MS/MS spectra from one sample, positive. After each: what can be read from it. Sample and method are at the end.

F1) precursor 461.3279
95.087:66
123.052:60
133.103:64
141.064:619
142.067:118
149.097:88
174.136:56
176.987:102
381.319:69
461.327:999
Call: Fragments with one fitting formula: 95.087 C7H11+. No confident formula. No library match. Eluted at 9.0 min.

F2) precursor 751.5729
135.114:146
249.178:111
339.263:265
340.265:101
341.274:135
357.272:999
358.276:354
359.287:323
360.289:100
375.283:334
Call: Ranked ion formulas (unconfirmed): C41H81N2NaO6P+, score 0.08. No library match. Eluted at 10.3 min.

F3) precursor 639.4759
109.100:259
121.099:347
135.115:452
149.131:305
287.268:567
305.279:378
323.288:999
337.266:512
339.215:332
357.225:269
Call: No confident formula. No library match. Eluted at 10.6 min.

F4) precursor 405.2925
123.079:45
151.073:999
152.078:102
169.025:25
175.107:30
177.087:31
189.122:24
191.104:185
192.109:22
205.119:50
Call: Ranked ion formulas (unconfirmed): C20H41N2O6+, score 0.25. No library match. Eluted at 11.1 min.

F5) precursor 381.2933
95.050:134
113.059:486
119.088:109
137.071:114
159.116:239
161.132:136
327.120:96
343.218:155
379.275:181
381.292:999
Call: No confident formula. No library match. Eluted at 12.4 min.

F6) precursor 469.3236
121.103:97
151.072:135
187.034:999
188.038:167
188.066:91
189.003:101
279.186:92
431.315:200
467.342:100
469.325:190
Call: Fragments with one fitting formula: 121.103 C9H13+. No confident formula. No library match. Eluted at 12.8 min.

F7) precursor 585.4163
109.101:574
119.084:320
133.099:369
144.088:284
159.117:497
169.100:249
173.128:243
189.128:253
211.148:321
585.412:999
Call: Tentative composition C36H57O6+. Eluted at 12.8 min.

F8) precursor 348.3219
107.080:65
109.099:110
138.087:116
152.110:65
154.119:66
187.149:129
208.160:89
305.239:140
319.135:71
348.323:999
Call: Tentative composition C23H42NO+. A better scan would help confirm this. Eluted at 13.4 min.

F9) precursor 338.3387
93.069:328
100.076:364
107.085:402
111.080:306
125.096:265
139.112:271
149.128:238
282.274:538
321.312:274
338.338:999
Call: Tentative composition C22H44NO+. Estimated probability 0.58. Eluted at 13.5 min.
Fragment ions: 93.069 C7H9+; 100.076 C5H10NO+; 107.085 C8H11+; 111.080 C7H11O+; 125.096 C8H13O+; 139.112 C9H15O+; 321.312 C22H41O+ (NH3 lost); 338.338 C22H44NO+ precursor

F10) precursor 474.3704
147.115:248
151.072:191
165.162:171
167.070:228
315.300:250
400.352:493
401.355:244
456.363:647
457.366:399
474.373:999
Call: Precursor loses H2O to 456.363. Ranked ion formulas (unconfirmed): C28H48N3O3+, score 0.32. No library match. Eluted at 14.2 min.

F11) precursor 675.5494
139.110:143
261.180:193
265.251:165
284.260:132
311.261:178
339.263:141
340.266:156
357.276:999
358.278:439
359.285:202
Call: Likely formula C42H74O6 ([M+H]+, ion C42H75O6+). Likely class: Steroids and steroid derivatives. A better scan would help confirm this. Estimated probability 0.81. Eluted at 14.3 min.
Chance of each structure for C42H74O6 [M+H]+: CCCCCCC(O)CCCCCCCCCCC(=O)OC1CCC2(C)C(CCC3C2CC(O)C2(C)C(C(C)CCC(=O)O)CCC32)C1 (in silico) 0.07; CCCCCCC(O)CCCCCCCCCCC(=O)OC1CCC2(C)C(C1)CC(O)C1C2CCC2(C)C(C(C)CCC(=O)O)CCC12 (in silico) 0.05; other 0.88
Fragment ions: 139.110 C9H15O+; 265.251 C18H33O+; 311.261 C19H35O3+; 357.276 C24H37O2+

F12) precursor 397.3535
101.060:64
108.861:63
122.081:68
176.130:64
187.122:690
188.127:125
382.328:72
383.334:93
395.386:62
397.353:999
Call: Fragments with one fitting formula: 122.081 C4H12NO3+. Ranked ion formulas (unconfirmed): C22H45N4O2+, score 0.11. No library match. Eluted at 15.5 min.

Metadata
Organism or sample type: Homo sapiens
MS platform: maXis
Study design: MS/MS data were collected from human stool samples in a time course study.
Material: stool
Method: maXis instrument, MS/MS
Study: Human Stool Study from Human Stool
